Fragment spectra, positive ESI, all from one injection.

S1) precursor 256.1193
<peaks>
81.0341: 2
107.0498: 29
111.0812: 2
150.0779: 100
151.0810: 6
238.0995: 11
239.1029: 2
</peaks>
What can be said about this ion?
Fragments with one fitting formula: 150.0779 C6H8N5+, 107.0498 C7H7O+. Formula: undetermined. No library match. Retention 3.9 min.

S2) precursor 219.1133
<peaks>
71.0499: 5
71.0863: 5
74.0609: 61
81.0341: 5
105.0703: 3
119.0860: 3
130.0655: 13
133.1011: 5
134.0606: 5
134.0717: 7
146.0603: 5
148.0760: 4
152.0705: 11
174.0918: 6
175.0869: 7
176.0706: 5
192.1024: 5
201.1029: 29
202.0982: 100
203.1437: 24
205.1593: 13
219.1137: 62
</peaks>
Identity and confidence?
Neutral losses: H2O to 201.1029. Best ion formula, uncertain: C12H15N2O2+. This scan alone may not settle the call. Retention 3.9 min.

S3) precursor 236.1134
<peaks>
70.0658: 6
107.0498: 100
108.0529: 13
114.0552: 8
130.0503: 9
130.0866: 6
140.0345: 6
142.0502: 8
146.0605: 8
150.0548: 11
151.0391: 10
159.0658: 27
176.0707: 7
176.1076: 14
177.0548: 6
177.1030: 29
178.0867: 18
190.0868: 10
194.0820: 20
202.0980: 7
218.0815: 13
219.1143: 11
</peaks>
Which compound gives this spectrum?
Best ion formula, uncertain: C9H18NO6+. This spectrum alone may not be enough to confirm it. Retention 4.0 min.
Candidates for C9H14O6 [M+NH4]+, with the chance of each: 0.47 triacetin, CC(=O)OCC(COC(C)=O)OC(C)=O; 0.53 something else

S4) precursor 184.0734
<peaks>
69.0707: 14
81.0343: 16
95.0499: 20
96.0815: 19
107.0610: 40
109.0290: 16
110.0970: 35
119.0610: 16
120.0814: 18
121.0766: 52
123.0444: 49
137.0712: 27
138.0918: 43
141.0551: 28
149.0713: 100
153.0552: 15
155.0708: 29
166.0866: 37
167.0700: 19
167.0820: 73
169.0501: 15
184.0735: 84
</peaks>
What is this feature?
Fragments with one fitting formula: 155.0708 C8H11O3+, 141.0551 C7H9O3+, 123.0444 C7H7O2+, 121.0766 C7H9N2+, 107.0610 C6H7N2+. Formula: undetermined. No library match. Retention 4.0 min.

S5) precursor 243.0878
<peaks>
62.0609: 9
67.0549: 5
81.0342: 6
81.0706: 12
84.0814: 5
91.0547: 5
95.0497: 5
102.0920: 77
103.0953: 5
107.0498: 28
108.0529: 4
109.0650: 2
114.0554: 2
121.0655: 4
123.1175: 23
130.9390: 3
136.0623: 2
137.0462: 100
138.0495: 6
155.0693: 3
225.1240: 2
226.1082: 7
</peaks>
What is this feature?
Fragments with one fitting formula: 137.0462 C5H5N4O+, 107.0498 C7H7O+, 84.0814 C5H10N+, 81.0706 C6H9+, 81.0342 C5H5O+. Formula: undetermined. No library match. Retention 4.0 min.

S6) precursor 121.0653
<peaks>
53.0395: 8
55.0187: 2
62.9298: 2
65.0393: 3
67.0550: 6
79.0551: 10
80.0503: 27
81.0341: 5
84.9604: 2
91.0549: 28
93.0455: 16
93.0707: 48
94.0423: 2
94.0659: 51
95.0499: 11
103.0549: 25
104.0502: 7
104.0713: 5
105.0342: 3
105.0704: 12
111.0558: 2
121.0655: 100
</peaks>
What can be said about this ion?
Neutral losses: H2O to 103.0549, CO to 93.0707, CH2O to 91.0549, C2H2O to 79.0551. The ion is C8H9O+. Retention 4.0 min.

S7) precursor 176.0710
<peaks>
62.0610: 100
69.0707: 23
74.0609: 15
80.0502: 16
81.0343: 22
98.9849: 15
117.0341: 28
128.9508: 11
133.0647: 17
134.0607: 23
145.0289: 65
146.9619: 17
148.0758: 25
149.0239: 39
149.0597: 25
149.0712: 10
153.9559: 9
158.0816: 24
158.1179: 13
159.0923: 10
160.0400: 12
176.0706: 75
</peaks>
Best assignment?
Neutral losses: HCN to 149.0597, CO to 148.0758, CH5N to 145.0289, C2H2O to 134.0607. The ion is C10H10NO2+. Retention 4.0 min.

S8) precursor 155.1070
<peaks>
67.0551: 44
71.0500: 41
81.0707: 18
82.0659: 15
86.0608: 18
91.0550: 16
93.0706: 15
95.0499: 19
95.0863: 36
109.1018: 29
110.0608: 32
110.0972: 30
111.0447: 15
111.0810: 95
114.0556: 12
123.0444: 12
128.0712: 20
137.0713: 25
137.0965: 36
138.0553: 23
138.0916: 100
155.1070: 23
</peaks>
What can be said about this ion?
Neutral losses: H2O to 137.0965, CH2O2 to 109.1018, C2H4O2 to 95.0863. Ion C9H15O2+, likely [M+H]+ of C9H14O2; structure open. Retention 4.0 min.

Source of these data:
Organism: Cyrtopodium glutiniferum
Acquired on: Q Exactive Plus
Preparation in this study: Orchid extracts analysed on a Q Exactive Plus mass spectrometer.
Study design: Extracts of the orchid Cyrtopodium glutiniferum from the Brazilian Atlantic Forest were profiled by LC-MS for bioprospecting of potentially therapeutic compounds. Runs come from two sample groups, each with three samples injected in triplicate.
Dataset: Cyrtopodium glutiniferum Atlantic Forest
